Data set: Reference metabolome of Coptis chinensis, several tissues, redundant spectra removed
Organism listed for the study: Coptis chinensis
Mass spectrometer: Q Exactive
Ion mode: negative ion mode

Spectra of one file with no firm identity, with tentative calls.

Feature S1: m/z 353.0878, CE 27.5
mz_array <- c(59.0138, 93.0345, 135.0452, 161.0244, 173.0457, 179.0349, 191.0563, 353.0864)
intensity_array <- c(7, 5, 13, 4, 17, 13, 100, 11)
ion <- c("C2H3O2- acetate or sugar cross-ring ion", "C6H5O-", "C8H7O2- (piece *C=Cc1ccc(O)c(O)c1)", NA, "C7H9O5- (piece *C1CC(O)(C(=O)O)CC(O)C1O)", "C9H7O4- caffeate", "C7H11O6- quinate", "C16H17O9- precursor")
-> Likely Chlorogenic Acid, O=C(C=Cc1ccc(O)c(O)c1)OC1CC(O)(C(=O)O)CC(O)C1O (C16H18O9, [M-H]-). Likely class: Organooxygen compounds.
Possible structures for C16H18O9 [M-H]- (probability): 89% Chlorogenic Acid, O=C(C=Cc1ccc(O)c(O)c1)OC1CC(O)(C(=O)O)CC(O)C1O; 11% other

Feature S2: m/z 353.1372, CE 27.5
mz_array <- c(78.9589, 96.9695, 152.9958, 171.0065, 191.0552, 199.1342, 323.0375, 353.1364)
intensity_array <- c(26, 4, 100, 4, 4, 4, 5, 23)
ion <- c("O3P-", NA, "C3H6O5P-", "C3H8O6P-", NA, "C11H19O3-", NA, "C14H26O8P- precursor")
-> Tentatively [(2R)-2-butanoyloxy-3-phosphonooxypropyl] heptanoate, CCCCCCC(=O)OCC(COP(=O)(O)O)OC(=O)CCC or a related isomer (C14H27O8P, [M-H]-). Likely class: Glycerophospholipids.

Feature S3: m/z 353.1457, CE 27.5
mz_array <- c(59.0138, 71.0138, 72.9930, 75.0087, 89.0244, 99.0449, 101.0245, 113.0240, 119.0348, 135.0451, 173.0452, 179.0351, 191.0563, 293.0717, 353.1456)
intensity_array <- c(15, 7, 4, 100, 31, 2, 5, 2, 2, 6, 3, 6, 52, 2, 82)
ion <- c("C2H3O2-", "C3H3O2-", "C2HO3-", "C2H3O3-", "C3H5O3-", NA, "C4H5O3-", NA, NA, "C8H7O2-", NA, "C9H7O4-", "C7H11O6-", NA, "C14H25O10- precursor")
-> Ion formula probably C14H25O10-.

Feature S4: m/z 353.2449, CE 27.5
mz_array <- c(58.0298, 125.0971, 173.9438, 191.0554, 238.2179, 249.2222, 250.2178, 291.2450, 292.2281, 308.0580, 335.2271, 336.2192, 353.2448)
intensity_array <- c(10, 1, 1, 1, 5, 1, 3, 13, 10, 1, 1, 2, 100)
ion <- c("C2H4NO-", "C8H13O-", NA, NA, "C15H28NO-", "C17H29O-", "C16H28NO-", "C18H31N2O- loss of CH2O3", "C18H30NO2- loss of CH3NO2", NA, NA, "C19H30NO4- loss of NH3", "C19H33N2O4- precursor")
-> Tentatively the lipid FA 14:1 amide of glutamine (C19H34N2O4, [M-H]-).

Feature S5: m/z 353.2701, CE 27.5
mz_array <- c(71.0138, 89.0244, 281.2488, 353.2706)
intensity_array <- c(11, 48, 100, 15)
ion <- c("C3H3O2-", "C3H5O3-", "C18H33O2- loss of C3H4O2", "C21H37O4- precursor")
-> Tentatively the lipid FA 18:1 ester of lactic acid (C21H38O4, [M-H]-).

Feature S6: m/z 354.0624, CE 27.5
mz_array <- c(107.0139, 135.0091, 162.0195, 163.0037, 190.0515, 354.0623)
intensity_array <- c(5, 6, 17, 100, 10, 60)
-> Ranked ion formulas (unconfirmed): C18H12NO7- (score 0.88, explains 100%). Top candidate: [M-H]- of C18H13NO7.

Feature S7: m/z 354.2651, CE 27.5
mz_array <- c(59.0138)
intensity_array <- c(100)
ion <- c("C2H3O2-")
-> Likely formula C20H37NO4 ([M-H]-, ion C20H36NO4-).

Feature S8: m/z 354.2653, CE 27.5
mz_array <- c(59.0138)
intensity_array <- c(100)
ion <- c("C2H3O2-")
-> Likely formula C20H37NO4 ([M-H]-, ion C20H36NO4-).
